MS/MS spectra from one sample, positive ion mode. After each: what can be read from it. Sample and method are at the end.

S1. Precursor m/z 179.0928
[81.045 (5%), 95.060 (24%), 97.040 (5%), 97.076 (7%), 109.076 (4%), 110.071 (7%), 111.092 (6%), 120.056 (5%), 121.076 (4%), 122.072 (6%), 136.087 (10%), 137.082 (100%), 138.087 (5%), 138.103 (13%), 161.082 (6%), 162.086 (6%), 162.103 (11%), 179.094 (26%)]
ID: Likely formula C8H10N4O ([M+H]+, ion C8H11N4O+). Confidence 0.82. Elutes at 744 s.
Annotated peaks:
  179.094 precursor
  161.082 C8H9N4+ loss of H2O
  137.082 C6H9N4+ loss of C2H2O
  136.087 C7H10N3+ loss of HNCO
  122.072 C6H8N3+ loss of C2H3NO
  121.076 C7H9N2+ loss of CH2N2O
  120.056 C6H6N3+ loss of C2H5NO
  111.092 C6H11N2+ loss of C2N2O
  110.071 C5H8N3+ loss of C3H3NO
  109.076 C6H9N2+ loss of C2H2N2O
  97.076 C5H9N2+ loss of C3H2N2O
  97.040 C4H5N2O+ loss of C4H6N2
  95.060 C5H7N2+ loss of C3H4N2O
  81.045 C4H5N2+ loss of C4H6N2O

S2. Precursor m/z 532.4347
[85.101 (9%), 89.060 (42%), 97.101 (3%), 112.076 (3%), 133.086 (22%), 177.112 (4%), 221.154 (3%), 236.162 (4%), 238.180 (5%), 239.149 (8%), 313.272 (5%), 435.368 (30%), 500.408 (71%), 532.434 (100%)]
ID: Tentative composition C33H58NO4+. This scan alone may not settle the call. Elutes at 725 s.

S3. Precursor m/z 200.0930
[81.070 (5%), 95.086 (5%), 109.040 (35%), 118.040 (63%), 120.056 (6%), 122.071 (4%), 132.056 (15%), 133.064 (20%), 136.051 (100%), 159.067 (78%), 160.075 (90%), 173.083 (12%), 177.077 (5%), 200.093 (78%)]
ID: Composition C10H10N5+; not identified further. Confidence 0.93. Elutes at 755 s.
Annotated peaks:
  200.093 precursor
  173.083 C9H9N4+ loss of HCN
  160.075 C8H8N4+•
  159.067 C8H7N4+ loss of C2H3N
  133.064 C7H7N3+•
  132.056 C7H6N3+ loss of C3H4N2
  122.071 C6H8N3+ loss of C4H2N2
  120.056 C6H6N3+ loss of C4H4N2
  118.040 C6H4N3+ loss of C4H6N2

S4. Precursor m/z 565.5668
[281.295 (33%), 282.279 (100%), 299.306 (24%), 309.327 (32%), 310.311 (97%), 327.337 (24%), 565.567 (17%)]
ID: Likely N-[2-(hexadecanoylamino)ethyl]octadecanamide, CCCCCCCCCCCCCCCCCC(=O)NCCNC(=O)CCCCCCCCCCCCCCC or a close isomer (C36H72N2O2, [M+H]+). Confidence 0.73. Elutes at 752 s.
Candidates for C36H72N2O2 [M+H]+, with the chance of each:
  N-[2-(hexadecanoylamino)ethyl]octadecanamide, CCCCCCCCCCCCCCCCCC(=O)NCCNC(=O)CCCCCCCCCCCCCCC 0.73
  none of these 0.27
Annotated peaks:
  565.567 precursor
  327.337 C20H43N2O+
  310.311 C20H40NO+
  309.327 C20H41N2+
  299.306 C18H39N2O+
  282.279 C18H36NO+
  281.295 C18H37N2+

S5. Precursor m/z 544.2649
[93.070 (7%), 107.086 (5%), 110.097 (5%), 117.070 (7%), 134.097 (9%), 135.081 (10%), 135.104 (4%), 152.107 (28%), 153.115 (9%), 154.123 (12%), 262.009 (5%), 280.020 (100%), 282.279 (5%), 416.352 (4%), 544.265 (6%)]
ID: Small ions: 154.123 C9H16NO+, 152.107 C9H14NO+, 135.081 C9H11O+, 134.097 C9H12N+, 117.070 C9H9+, 110.097 C7H12N+, 107.086 C8H11+, 93.070 C7H9+. Elutes at 764 s.

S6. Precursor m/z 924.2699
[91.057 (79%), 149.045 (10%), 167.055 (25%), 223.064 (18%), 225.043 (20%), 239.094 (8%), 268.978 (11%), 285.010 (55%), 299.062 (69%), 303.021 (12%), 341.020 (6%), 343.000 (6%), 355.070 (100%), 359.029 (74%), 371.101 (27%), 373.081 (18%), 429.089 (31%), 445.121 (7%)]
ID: Likely siloxane background ion. Confidence 0.95. Elutes at 729 s.

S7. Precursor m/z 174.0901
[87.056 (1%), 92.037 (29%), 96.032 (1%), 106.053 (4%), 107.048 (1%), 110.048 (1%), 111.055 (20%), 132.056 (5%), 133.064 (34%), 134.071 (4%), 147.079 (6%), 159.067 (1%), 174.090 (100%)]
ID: Neutral losses: HCN to 147.079. Small ions: 134.071 C7H8N3+, 132.056 C7H6N3+. Elutes at 768 s.

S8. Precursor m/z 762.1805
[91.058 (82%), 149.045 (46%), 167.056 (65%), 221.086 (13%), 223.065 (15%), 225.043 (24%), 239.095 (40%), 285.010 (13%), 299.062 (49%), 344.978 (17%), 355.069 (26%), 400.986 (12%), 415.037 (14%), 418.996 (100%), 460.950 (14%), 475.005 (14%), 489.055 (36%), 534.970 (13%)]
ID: Likely siloxane background ion. Confidence 0.95. Elutes at 743 s.

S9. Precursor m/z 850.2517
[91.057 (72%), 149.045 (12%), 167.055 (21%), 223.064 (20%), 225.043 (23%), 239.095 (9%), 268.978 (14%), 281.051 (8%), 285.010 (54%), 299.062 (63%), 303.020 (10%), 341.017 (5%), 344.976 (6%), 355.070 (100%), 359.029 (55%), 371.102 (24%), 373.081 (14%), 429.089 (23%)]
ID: Likely siloxane background ion. Confidence 0.95. Elutes at 720 s.

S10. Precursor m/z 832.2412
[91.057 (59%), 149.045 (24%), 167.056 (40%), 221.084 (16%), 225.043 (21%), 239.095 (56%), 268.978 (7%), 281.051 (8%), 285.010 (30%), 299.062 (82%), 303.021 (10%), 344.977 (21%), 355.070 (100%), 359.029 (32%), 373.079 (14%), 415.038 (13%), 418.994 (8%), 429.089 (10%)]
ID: Likely siloxane background ion. Confidence 0.95. Elutes at 761 s.

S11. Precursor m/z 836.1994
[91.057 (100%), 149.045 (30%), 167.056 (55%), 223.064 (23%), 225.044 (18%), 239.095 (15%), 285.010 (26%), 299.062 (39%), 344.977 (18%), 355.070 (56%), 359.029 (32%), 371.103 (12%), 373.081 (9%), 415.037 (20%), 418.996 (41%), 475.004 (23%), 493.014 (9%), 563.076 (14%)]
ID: Likely siloxane background ion. Confidence 0.95. Elutes at 778 s.

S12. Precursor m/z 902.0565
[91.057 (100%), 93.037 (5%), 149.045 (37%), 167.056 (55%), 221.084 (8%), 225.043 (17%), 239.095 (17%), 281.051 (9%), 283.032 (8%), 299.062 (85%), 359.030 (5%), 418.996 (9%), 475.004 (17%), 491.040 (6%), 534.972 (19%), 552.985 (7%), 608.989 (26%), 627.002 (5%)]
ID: Likely siloxane background ion. Confidence 0.95. Elutes at 734 s.

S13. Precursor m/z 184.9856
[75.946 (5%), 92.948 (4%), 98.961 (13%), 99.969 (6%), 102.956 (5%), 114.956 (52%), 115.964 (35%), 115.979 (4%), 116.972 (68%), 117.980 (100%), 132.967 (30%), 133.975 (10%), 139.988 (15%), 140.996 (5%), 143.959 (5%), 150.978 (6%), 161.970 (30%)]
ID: Likely inorganic or metal-containing ion. Confidence 0.80. Elutes at 776 s.

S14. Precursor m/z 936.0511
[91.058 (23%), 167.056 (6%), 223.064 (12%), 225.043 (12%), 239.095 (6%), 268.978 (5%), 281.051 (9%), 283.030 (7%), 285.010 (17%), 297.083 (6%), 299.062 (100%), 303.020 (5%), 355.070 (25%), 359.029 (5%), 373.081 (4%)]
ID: Likely siloxane background ion. Confidence 0.95. Elutes at 779 s.

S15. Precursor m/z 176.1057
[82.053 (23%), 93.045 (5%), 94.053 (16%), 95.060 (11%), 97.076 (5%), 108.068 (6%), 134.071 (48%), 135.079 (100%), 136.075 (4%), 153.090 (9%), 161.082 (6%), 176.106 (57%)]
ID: Small ions: 161.082 C8H9N4+, 134.071 C7H8N3+. Elutes at 731 s.

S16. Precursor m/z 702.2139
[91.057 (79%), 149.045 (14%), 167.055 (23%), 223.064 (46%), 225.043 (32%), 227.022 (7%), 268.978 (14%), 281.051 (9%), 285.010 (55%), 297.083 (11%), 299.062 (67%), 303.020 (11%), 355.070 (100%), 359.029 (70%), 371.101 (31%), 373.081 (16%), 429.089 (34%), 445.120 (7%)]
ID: Likely siloxane background ion. Confidence 0.95. Elutes at 728 s.

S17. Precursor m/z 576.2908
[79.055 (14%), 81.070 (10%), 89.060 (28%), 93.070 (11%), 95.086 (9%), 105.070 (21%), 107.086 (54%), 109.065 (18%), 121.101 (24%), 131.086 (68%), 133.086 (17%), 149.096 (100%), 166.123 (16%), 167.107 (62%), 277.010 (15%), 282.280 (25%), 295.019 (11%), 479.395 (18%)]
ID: Small ions: 166.123 C10H16NO+, 149.096 C10H13O+, 133.086 C6H13O3+, 131.086 C10H11+, 121.101 C9H13+, 109.065 C7H9O+, 107.086 C8H11+, 105.070 C8H9+, 95.086 C7H11+, 93.070 C7H9+, 89.060 C4H9O2+, 81.070 C6H9+, 79.055 C6H7+. Elutes at 727 s.

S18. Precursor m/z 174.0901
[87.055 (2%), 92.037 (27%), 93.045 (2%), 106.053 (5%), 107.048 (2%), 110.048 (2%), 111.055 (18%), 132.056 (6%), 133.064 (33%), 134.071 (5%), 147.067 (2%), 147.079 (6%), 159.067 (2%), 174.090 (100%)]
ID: Neutral losses: HCN to 147.079. Small ions: 134.071 C7H8N3+, 132.056 C7H6N3+. Elutes at 744 s.

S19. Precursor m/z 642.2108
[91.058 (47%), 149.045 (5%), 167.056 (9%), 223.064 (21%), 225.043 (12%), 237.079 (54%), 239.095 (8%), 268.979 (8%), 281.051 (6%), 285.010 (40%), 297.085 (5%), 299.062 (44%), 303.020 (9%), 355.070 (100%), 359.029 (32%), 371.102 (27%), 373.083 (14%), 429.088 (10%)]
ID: Likely siloxane background ion. Confidence 0.95. Elutes at 754 s.

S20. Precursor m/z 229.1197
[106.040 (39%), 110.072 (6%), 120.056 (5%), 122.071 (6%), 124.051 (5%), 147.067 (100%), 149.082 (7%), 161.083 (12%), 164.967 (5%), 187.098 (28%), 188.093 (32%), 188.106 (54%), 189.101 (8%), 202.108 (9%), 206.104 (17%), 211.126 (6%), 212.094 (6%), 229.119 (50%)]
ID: Tentative composition C11H13N6+. Confidence 0.57. Elutes at 776 s.
Annotated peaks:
  229.119 precursor
  212.094 C11H10N5+ loss of NH3
  202.108 C10H12N5+ loss of HCN
  188.106 C10H12N4+•
  188.093 C9H10N5+ loss of C2H3N
  187.098 C10H11N4+ loss of CH2N2
  161.083 C8H9N4+ loss of C3H4N2
  149.082 C7H9N4+ loss of C4H4N2
  147.067 C7H7N4+ loss of C4H6N2
  122.071 C6H8N3+
  120.056 C6H6N3+
  110.072 C5H8N3+
  106.040 C5H4N3+

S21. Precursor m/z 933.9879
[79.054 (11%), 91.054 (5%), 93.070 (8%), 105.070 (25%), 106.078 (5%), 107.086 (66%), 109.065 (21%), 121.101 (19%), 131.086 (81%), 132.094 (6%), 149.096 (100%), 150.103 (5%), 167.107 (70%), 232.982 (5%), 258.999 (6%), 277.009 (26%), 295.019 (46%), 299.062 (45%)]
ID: Small ions: 167.107 C10H15O2+, 149.096 C10H13O+, 131.086 C10H11+, 121.101 C9H13+, 109.065 C7H9O+, 107.086 C8H11+, 105.070 C8H9+, 93.070 C7H9+, 91.054 C7H7+, 79.054 C6H7+. Elutes at 719 s.

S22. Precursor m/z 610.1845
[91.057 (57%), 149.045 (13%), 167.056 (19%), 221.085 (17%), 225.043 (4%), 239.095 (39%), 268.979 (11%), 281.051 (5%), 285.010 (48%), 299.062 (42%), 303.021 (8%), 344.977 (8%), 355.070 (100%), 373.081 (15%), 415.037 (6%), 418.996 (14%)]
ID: Likely siloxane background ion. Confidence 0.95. Elutes at 771 s.

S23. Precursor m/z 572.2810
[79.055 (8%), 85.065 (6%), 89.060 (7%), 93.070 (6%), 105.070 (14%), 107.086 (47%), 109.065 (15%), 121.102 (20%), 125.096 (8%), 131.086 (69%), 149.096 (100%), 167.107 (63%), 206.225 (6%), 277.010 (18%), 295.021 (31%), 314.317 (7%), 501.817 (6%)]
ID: Small ions: 167.107 C10H15O2+, 149.096 C10H13O+, 131.086 C10H11+, 125.096 C8H13O+, 121.102 C9H13+, 109.065 C7H9O+, 107.086 C8H11+, 105.070 C8H9+, 93.070 C7H9+, 89.060 C4H9O2+, 85.065 C5H9O+, 79.055 C6H7+. Elutes at 732 s.

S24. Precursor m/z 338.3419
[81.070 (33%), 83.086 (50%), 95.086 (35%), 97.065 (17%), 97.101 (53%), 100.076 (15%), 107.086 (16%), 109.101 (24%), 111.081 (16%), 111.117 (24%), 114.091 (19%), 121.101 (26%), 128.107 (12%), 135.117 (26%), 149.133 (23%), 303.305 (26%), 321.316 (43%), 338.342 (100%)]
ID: Likely formula C22H43NO ([M+H]+, ion C22H44NO+). Confidence 0.98. Elutes at 748 s.
Annotated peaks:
  338.342 precursor
  321.316 C22H41O+ loss of NH3
  303.305 C22H39+ loss of H2O + NH3
  149.133 C11H17+
  135.117 C10H15+
  128.107 C7H14NO+
  121.101 C9H13+
  114.091 C6H12NO+
  111.117 C8H15+
  111.081 C7H11O+
  109.101 C8H13+
  107.086 C8H11+
  100.076 C5H10NO+
  97.101 C7H13+
  97.065 C6H9O+
  95.086 C7H11+
  83.086 C6H11+
  81.070 C6H9+

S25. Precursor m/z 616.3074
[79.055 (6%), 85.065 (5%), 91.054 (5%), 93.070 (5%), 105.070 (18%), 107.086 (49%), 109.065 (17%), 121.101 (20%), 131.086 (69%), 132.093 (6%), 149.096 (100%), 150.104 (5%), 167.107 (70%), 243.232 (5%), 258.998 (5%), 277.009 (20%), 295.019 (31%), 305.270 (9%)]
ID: Small ions: 167.107 C10H15O2+, 149.096 C10H13O+, 131.086 C10H11+, 121.101 C9H13+, 109.065 C7H9O+, 107.086 C8H11+, 105.070 C8H9+, 91.054 C7H7+, 85.065 C5H9O+, 79.055 C6H7+. Formula candidates: C24H52NNaO13P+ 0.09. Elutes at 721 s.

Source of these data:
Source given for the study: environmental samples
MS platform: Q Exactive
Study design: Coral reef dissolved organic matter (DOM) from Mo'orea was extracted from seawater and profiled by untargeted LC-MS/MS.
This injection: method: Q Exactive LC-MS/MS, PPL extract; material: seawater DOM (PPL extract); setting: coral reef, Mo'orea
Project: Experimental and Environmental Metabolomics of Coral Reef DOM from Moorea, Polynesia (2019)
